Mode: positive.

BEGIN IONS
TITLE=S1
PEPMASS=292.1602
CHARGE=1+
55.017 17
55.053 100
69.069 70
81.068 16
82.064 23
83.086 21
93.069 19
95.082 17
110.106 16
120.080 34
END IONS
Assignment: By mass alone: 83.086 C6H11+, 69.069 C5H9+, 55.053 C4H7+. No confident formula. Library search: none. RT 82 s.

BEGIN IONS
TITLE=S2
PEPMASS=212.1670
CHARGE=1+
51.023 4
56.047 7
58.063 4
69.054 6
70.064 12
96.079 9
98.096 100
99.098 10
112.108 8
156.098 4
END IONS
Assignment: No confident formula. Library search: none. RT 32 s.

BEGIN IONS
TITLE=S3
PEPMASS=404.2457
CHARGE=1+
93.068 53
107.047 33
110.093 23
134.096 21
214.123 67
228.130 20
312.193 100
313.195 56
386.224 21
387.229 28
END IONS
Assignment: No confident formula. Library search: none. RT 73 s.

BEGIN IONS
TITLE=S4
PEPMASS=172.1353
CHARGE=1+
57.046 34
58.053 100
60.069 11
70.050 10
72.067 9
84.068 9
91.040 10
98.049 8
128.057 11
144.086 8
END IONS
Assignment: No confident formula. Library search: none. RT 25 s.

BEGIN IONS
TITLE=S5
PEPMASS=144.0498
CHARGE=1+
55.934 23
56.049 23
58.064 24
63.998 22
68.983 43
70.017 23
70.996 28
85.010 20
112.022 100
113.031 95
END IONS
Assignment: No confident formula. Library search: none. RT 30 s.

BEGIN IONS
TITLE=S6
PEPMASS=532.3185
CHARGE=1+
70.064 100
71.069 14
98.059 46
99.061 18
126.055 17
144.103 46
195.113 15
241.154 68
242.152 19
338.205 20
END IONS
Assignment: By mass alone: 144.103 C7H14NO2+, 70.064 C4H8N+. No confident formula. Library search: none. RT 64 s.

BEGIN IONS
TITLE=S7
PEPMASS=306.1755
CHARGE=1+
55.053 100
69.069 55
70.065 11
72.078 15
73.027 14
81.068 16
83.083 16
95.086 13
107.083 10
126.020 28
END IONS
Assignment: By mass alone: 73.027 C3H5O2+, 69.069 C5H9+, 55.053 C4H7+. No confident formula. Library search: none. RT 91 s.

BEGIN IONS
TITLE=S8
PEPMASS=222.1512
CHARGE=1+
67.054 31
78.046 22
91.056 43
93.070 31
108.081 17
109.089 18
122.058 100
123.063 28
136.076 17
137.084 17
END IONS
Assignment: Tentative formulas, best first: C10H24NO2S+ (score 0.48, explains 69%). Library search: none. RT 74 s.

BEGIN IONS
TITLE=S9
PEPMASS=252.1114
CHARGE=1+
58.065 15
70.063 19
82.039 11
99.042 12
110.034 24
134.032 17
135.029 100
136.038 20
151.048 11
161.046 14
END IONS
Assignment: By mass alone: 110.034 C4H4N3O+, 58.065 C3H8N+. No confident formula. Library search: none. RT 60 s.

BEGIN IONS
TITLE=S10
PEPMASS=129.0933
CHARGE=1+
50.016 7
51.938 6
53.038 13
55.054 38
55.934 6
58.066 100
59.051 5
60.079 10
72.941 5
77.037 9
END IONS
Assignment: No confident formula. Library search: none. RT 38 s.

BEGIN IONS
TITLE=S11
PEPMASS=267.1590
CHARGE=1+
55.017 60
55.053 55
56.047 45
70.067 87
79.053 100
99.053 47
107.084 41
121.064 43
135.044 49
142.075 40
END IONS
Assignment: By mass alone: 55.053 C4H7+, 55.017 C3H3O+. No confident formula. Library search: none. RT 82 s.

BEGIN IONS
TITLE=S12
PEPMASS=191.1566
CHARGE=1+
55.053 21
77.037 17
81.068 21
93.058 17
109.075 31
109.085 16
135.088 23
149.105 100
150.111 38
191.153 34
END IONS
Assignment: No confident formula. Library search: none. RT 59 s.

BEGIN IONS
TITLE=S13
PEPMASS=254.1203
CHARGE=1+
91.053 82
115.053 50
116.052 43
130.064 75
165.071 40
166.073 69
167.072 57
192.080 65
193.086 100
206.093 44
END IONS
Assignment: No confident formula. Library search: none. RT 54 s.

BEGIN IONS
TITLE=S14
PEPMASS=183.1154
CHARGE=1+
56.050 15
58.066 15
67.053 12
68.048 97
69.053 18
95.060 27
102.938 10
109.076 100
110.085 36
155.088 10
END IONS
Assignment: By mass alone: 58.066 C3H8N+, 56.050 C3H6N+. No confident formula. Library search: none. RT 29 s.

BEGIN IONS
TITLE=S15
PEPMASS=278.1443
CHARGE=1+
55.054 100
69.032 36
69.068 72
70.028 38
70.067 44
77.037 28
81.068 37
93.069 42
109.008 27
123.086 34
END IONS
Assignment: By mass alone: 70.028 C3H4NO+, 69.068 C5H9+, 55.054 C4H7+. No confident formula. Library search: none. RT 71 s.

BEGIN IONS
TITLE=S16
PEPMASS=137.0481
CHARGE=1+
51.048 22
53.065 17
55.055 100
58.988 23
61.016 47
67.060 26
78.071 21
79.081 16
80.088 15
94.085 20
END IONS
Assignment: Mass differences fit C3H2O3 to 51.048. By mass alone: 55.055 C4H7+. No confident formula. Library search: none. RT 22 s.

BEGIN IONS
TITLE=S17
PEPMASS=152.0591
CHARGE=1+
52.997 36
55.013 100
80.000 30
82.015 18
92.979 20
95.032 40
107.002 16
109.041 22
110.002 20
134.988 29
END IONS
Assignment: Mass differences fit C2H7N to 107.002. No confident formula. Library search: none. RT 23 s.

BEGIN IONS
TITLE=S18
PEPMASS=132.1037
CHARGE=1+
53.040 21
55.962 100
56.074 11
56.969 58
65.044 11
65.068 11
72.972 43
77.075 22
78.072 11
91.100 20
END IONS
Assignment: Mass differences fit 3 H2O to 78.072. No confident formula. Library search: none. RT 22 s.

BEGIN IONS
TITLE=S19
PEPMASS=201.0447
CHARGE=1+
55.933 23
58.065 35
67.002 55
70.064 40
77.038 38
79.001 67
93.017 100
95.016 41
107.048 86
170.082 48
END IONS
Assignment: By mass alone: 70.064 C4H8N+, 58.065 C3H8N+. No confident formula. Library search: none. RT 44 s.

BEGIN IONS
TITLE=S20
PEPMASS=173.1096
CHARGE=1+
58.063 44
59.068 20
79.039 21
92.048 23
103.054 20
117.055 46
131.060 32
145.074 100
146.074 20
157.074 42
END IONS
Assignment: No confident formula. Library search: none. RT 62 s.

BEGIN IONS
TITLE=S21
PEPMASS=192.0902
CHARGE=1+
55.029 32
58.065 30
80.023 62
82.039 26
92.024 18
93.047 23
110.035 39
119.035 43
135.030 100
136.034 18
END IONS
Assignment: By mass alone: 58.065 C3H8N+, 55.029 C2H3N2+. No confident formula. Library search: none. RT 64 s.

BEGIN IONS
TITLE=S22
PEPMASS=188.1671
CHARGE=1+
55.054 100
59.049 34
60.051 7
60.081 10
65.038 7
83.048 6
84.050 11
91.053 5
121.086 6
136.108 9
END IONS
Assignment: No confident formula. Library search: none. RT 41 s.

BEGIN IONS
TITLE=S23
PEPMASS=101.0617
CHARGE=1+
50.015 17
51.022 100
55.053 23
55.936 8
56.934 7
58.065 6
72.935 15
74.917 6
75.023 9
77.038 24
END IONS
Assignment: No confident formula. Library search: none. RT 37 s.

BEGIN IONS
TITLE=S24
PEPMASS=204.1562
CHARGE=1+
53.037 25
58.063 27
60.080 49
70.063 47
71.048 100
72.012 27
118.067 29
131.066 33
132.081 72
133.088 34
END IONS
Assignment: No confident formula. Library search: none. RT 26 s.

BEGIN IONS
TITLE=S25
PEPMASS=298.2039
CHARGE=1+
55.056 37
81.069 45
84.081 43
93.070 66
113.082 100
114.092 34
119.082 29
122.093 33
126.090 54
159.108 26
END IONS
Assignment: By mass alone: 93.070 C7H9+, 84.081 C5H10N+, 55.056 C4H7+. No confident formula. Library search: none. RT 53 s.

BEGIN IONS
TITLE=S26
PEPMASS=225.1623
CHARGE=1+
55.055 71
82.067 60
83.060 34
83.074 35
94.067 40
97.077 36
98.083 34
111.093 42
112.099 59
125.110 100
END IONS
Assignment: By mass alone: 97.077 C5H9N2+, 55.055 C4H7+. No confident formula. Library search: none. RT 29 s.

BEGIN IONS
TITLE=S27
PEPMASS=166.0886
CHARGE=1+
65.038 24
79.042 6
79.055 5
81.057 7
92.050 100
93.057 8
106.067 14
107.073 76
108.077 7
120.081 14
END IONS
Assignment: Mass differences fit C2H4O2 to 106.067. By mass alone: 92.050 C6H6N+, 79.055 C6H7+. No confident formula. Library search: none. RT 32 s.

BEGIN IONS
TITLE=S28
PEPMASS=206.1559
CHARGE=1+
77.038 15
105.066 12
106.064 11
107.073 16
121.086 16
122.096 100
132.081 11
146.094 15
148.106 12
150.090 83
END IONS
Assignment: By mass alone: 132.081 C9H10N+. No confident formula. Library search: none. RT 57 s.

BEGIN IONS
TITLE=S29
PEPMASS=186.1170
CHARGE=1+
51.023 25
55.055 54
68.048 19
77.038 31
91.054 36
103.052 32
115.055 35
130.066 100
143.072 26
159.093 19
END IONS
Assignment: By mass alone: 115.055 C9H7+. No confident formula. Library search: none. RT 63 s.

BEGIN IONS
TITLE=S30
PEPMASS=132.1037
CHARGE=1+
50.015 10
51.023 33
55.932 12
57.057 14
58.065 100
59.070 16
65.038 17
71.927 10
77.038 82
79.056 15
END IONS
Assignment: By mass alone: 58.065 C3H8N+. No confident formula. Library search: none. RT 56 s.

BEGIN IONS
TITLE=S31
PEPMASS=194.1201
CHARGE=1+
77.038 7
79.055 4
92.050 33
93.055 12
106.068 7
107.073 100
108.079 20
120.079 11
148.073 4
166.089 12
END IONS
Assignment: Mass differences fit C2H4 to 166.089. No confident formula. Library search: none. RT 33 s.

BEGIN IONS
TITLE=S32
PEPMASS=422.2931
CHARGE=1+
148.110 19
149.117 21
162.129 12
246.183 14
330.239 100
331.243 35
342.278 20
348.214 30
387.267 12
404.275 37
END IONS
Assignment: By mass alone: 149.117 C7H17O3+. No confident formula. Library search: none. RT 87 s.

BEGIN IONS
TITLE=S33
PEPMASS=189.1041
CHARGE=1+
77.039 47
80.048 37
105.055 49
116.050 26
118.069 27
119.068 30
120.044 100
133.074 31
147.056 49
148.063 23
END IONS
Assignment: By mass alone: 116.050 C8H6N+, 77.039 C6H5+. No confident formula. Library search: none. RT 81 s.

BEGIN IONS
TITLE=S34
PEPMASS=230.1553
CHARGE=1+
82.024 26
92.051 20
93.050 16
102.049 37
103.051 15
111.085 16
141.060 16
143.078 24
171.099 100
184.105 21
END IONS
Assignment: Tentative composition C15H20NO+. A better scan would help confirm this. Some main peaks are unassigned, so the spectrum may be mixed. RT 62 s.

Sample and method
Species named by the depositors: Marine sponges, algae and tunicates
Study design: The study prioritised one sponge extract containing a new alkaloid family.
Method: UPLC-QTOF MS/MS, Agilent 6545
Material: marine sponge n-BuOH extract
Extract: n-BuOH partition of EtOH extract
Dataset: Marine Specimens Lab
Repository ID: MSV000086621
